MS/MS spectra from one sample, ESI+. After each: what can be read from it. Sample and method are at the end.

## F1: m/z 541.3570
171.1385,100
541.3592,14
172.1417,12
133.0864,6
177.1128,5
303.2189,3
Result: Tentatively CCCCCCCC(=O)OCCOCCOCCOCCOCCOCCOCCOCCOCCO (C26H52O11, [M+H]+). Class: Fatty Acyls. Confidence 0.52. Retention time: 301 s.
Possible structures for C26H52O11 [M+H]+ (probability): CCCCCCCC(=O)OCCOCCOCCOCCOCCOCCOCCOCCOCCO: 0.52; CCCCC(CC)C(=O)OCCOCCOCCOCCOCCOCCOCCOCCOCCO: 0.14; none of these: 0.34
Assigned peaks: 133.0864 C6H13O3+; 171.1385 C10H19O2+; 177.1128 C8H17O4+; 541.3592 C26H53O11+ (precursor)

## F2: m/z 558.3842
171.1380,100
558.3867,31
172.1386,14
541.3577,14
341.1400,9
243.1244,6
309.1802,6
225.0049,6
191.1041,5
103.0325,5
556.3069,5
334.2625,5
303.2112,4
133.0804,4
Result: Best ion formula, uncertain: C26H56NO11+. Confidence 0.53. Retention time: 301 s.
Possible structures for C26H52O11 [M+NH4]+ (probability): CCCCC(CC)C(=O)OCCOCCOCCOCCOCCOCCOCCOCCOCCO: 0.05; CCCCCCCC(=O)OCCOCCOCCOCCOCCOCCOCCOCCOCCO: 0.05; none of these: 0.90
Assigned peaks: 171.1380 C10H19O2+; 303.2112 C23H27+; 541.3577 C26H53O11+ loss of NH3; 558.3867 C26H56NO11+ (precursor)

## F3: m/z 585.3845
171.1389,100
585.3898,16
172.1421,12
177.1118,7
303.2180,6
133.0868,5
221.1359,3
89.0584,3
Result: Tentatively CCCCCCCC(=O)OCCOCCOCCOCCOCCOCCOCCOCCOCCOCCO (C28H56O12, [M+H]+). Confidence 0.55. Retention time: 302 s.
Possible structures for C28H56O12 [M+H]+ (probability): CCCCCCCC(=O)OCCOCCOCCOCCOCCOCCOCCOCCOCCOCCO: 0.55; CCCCC(CC)C(=O)OCCOCCOCCOCCOCCOCCOCCOCCOCCOCCO: 0.11; none of these: 0.34
Assigned peaks: 133.0868 C6H13O3+; 171.1389 C10H19O2+; 177.1118 C8H17O4+; 303.2180 C16H31O5+; 585.3898 C28H57O12+ (precursor)

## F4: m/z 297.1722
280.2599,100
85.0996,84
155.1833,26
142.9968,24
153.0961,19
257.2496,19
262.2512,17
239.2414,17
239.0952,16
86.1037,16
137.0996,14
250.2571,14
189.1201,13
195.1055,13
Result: No confident match or formula. Retention time: 304 s.

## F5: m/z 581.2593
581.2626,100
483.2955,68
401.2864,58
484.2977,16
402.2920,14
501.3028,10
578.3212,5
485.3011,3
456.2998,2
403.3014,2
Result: Best ion formula, uncertain: C24H46NaO12S+. Confidence 0.74. Retention time: 304 s.
Assigned peaks: 483.2955 C24H44NaO8+ loss of H2O4S; 501.3028 C24H46NaO9+ loss of SO3; 581.2626 C24H46NaO12S+ (precursor)

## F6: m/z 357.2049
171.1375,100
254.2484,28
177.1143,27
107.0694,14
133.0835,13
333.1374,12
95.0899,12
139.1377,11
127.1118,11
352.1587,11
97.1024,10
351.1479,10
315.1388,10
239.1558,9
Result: Best ion formula, uncertain: C20H30NaO4+. This ion alone may not settle the call. Confidence 0.60. Retention time: 304 s.
Assigned peaks: 97.1024 C7H13+; 107.0694 C4H11O3+; 127.1118 C8H15O+; 171.1375 C10H19O2+

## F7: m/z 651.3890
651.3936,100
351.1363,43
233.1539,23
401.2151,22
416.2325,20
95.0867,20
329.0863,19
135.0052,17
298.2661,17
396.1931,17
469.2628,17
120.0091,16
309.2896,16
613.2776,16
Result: Best ion formula, uncertain: C30H60NaO13+. This ion alone may not settle the call. Retention time: 304 s.

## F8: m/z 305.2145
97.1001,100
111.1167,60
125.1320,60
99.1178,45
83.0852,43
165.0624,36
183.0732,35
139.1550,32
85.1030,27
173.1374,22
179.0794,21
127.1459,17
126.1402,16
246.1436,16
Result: Low-mass fragments fit 125.1320 C9H17+, 111.1167 C8H15+, 99.1178 C7H15+, 97.1001 C7H13+, 83.0852 C6H11+. Formula candidates: C16H33O3S+, score 0.29. Retention time: 305 s.

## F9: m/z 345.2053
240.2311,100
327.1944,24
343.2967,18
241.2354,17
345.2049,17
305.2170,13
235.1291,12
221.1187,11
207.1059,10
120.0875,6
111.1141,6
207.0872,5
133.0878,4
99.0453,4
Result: Best ion formula, uncertain: C21H29O4+. Much of the strong signal is not assigned to this ion. Retention time: 305 s.

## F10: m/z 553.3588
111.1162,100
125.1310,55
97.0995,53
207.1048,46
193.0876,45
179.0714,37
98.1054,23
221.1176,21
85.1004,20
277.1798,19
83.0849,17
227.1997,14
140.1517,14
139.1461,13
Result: Low-mass fragments fit 125.1310 C9H17+, 111.1162 C8H15+, 85.1004 C6H13+, 83.0849 C6H11+. Retention time: 306 s.

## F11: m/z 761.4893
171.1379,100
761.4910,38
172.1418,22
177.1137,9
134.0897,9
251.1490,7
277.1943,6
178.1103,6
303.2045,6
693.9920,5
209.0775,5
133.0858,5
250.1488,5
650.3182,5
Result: Tentatively CCCCCCCC(=O)OCCOCCOCCOCCOCCOCCOCCOCCOCCOCCOCCOCCOCCOCCO (C36H72O16, [M+H]+). Class: Fatty Acyls. This scan alone may not settle the call. Confidence 0.64. Retention time: 306 s.
Possible structures for C36H72O16 [M+H]+ (probability): CCCCCCCC(=O)OCCOCCOCCOCCOCCOCCOCCOCCOCCOCCOCCOCCOCCOCCO: 0.64; CCCCC(CC)C(=O)OCCOCCOCCOCCOCCOCCOCCOCCOCCOCCOCCOCCOCCOCCO: 0.05; none of these: 0.31
Assigned peaks: 133.0858 C6H13O3+; 171.1379 C10H19O2+; 251.1490 C11H23O6+; 277.1943 C21H25+; 761.4910 C36H73O16+ (precursor)

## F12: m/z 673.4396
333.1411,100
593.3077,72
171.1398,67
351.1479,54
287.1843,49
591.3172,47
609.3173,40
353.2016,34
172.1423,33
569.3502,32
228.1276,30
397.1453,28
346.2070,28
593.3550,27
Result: Best ion formula, uncertain: C32H65O14+. This scan alone may not settle the call. Much of the strong signal is not assigned to this ion. Retention time: 306 s.

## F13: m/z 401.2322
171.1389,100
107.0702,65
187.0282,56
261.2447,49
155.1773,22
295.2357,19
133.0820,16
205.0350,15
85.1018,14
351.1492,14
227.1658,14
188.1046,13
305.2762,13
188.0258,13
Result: Best ion formula, uncertain: C24H33O5+. Much of the strong signal is not assigned to this ion. Retention time: 307 s.

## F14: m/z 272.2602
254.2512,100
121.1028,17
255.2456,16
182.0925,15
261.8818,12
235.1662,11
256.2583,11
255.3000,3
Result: Best ion formula, uncertain: C16H34NO2+. This scan alone may not settle the call. Retention time: 310 s.

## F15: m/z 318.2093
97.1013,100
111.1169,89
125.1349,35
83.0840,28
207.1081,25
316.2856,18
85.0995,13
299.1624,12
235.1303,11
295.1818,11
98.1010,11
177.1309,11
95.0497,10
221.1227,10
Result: Best ion formula, uncertain: C16H32NO3S+. Confidence 0.82. Retention time: 310 s.
Assigned peaks: 95.0497 C6H7O+; 97.1013 C7H13+; 111.1169 C8H15+; 177.1309 C9H21OS+

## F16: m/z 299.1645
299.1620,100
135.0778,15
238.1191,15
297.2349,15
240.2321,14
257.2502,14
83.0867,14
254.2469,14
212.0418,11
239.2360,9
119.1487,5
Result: Best ion formula, uncertain: C19H23O3+. This scan alone may not settle the call. Retention time: 311 s.

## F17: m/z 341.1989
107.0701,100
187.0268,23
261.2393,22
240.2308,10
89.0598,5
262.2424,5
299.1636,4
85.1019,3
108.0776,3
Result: [M+H]+ of C15H32O6S; a weak lead is 2-(2-undecoxyethoxy)ethyl hydrogen sulfate, CCCCCCCCCCCOCCOCCOS(=O)(=O)O or something close to it. Class: Organic sulfuric acids and derivatives. This scan alone may not settle the call. Confidence 0.62. Retention time: 312 s.
Possible structures for C15H32O6S [M+H]+ (probability): 2-(2-undecoxyethoxy)ethyl hydrogen sulfate, CCCCCCCCCCCOCCOCCOS(=O)(=O)O: 0.62; none of these: 0.38
Assigned peaks: 89.0598 C4H9O2+; 107.0701 C4H11O3+; 187.0268 C4H11O6S+

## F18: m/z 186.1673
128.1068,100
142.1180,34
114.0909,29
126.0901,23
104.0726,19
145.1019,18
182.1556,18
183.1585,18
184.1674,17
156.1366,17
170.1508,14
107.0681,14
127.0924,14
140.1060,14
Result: No annotation. Retention time: 315 s.

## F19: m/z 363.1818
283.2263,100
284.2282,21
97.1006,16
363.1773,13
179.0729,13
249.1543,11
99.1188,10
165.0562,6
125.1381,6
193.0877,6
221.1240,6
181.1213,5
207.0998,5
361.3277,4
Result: Ion C15H32NaO6S+, likely [M+Na]+ of C15H32O6S; structure open. This scan alone may not settle the call. Confidence 0.80. Retention time: 318 s.
Possible structures for C15H32O6S [M+Na]+ (probability): 2-(2-undecoxyethoxy)ethyl hydrogen sulfate, CCCCCCCCCCCOCCOCCOS(=O)(=O)O: 0.18; (3-dodecoxy-2-hydroxypropyl) hydrogen sulfate, CCCCCCCCCCCCOCC(O)COS(=O)(=O)O: 0.09; (2-dodecoxy-3-hydroxypropyl) hydrogen sulfate, CCCCCCCCCCCCOC(CO)COS(=O)(=O)O: 0.03; none of these: 0.70
Assigned peaks: 97.1006 C7H13+; 179.0729 C7H15O3S+; 181.1213 C11H17O2+; 193.0877 C8H17O3S+; 283.2263 C15H32NaO3+ loss of SO3; 363.1773 C15H32NaO6S+ (precursor)

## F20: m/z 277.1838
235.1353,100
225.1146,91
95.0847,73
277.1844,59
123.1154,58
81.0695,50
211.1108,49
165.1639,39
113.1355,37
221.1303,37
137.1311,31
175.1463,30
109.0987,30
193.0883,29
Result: Best ion formula, uncertain: C14H29O3S+. This scan alone may not settle the call. Much of the strong signal is not assigned to this ion. Retention time: 318 s.

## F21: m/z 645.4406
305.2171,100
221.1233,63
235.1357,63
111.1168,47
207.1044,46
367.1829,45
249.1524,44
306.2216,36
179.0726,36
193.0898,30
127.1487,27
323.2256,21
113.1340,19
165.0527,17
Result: Ion formula C32H69O8S2+; adduct and structure open. Confidence 0.95. Retention time: 321 s.
Assigned peaks: 111.1168 C8H15+; 127.1487 C9H19+; 179.0726 C7H15O3S+; 193.0898 C8H17O3S+; 207.1044 C9H19O3S+; 235.1357 C11H23O3S+; 249.1524 C12H25O3S+; 323.2256 C16H35O4S+

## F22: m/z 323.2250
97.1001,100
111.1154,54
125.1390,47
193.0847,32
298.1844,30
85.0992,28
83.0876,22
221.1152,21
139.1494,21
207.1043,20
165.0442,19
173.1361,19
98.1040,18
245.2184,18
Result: Best ion formula, uncertain: C16H35O4S+. Much of the strong signal is not assigned to this ion. Retention time: 322 s.

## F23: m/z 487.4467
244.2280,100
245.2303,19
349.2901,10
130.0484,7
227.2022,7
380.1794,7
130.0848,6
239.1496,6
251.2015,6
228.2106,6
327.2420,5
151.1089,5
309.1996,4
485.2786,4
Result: Ion formula C28H59N2O4+; adduct and structure open. This scan alone may not settle the call. Confidence 0.94. Retention time: 322 s.
Assigned peaks: 130.0484 C5H8NO3+; 130.0848 C6H12NO2+; 244.2280 C14H30NO2+; 251.2015 C16H27O2+

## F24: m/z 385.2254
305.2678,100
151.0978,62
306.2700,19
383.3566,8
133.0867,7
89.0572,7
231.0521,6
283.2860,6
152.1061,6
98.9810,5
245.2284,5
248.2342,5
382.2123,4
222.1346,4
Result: [M+H]+ of C17H36O7S; a weak lead is 2-[2-(2-undecoxyethoxy)ethoxy]ethyl hydrogen sulfate, CCCCCCCCCCCOCCOCCOCCOS(=O)(=O)O or something close to it. Class: Organic sulfuric acids and derivatives. This scan alone may not settle the call. Confidence 0.58. Retention time: 323 s.
Possible structures for C17H36O7S [M+H]+ (probability): 2-[2-(2-undecoxyethoxy)ethoxy]ethyl hydrogen sulfate, CCCCCCCCCCCOCCOCCOCCOS(=O)(=O)O: 0.58; none of these: 0.42
Assigned peaks: 133.0867 C6H13O3+; 231.0521 C6H15O7S+; 245.2284 C15H33S+; 305.2678 C17H37O4+ loss of SO3

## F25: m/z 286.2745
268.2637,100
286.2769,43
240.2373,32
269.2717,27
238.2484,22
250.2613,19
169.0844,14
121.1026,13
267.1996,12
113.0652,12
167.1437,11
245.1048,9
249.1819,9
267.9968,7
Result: Ion C17H36NO2+, likely [M+H]+ of C17H35NO2; structure open. Retention time: 325 s.

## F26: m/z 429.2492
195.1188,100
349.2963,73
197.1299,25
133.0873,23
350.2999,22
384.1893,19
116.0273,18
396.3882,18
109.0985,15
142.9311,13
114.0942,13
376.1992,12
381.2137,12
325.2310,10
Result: Best ion formula, uncertain: C19H41O8S+. This scan alone may not settle the call. Retention time: 325 s.

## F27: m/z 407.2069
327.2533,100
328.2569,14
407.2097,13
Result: Ion formula C17H36NaO7S+; adduct and structure open. This scan alone may not settle the call. Retention time: 326 s.

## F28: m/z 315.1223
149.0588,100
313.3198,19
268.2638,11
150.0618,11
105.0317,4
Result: [M+H]+ of C18H18O5, probably Diethylene glycol dibenzoate, O=C(OCCOCCOC(=O)c1ccccc1)c1ccccc1. This scan alone may not settle the call. Confidence 0.87. Retention time: 327 s.
Possible structures for C18H18O5 [M+H]+ (probability): Diethylene glycol dibenzoate, O=C(OCCOCCOC(=O)c1ccccc1)c1ccccc1: 0.87; none of these: 0.13
Assigned peaks: 149.0588 C9H9O2+

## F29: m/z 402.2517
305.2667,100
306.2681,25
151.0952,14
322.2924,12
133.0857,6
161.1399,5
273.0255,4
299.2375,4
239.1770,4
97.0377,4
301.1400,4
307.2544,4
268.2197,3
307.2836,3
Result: Ion C17H40NO7S+, likely [M+NH4]+ of C17H36O7S; structure open. Class: Organic sulfuric acids and derivatives. Confidence 0.83. Retention time: 328 s.
Possible structures for C17H36O7S [M+NH4]+ (probability): 2-[2-(2-undecoxyethoxy)ethoxy]ethyl hydrogen sulfate, CCCCCCCCCCCOCCOCCOCCOS(=O)(=O)O: 0.47; none of these: 0.53
Assigned peaks: 133.0857 C6H13O3+; 151.0952 C6H15O4+; 305.2667 C17H37O4+ loss of H3NO3S

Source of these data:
Organism or sample type: Homo sapiens
Acquired on: maXis
Preparation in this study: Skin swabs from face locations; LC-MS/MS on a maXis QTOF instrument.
Time: day 14, 0 hours after use
Treatment: Colgate facial cleanser
Material: facial skin swab
Study: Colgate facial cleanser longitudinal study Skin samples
Tags: Facial cleanser, skin, temporal
Repository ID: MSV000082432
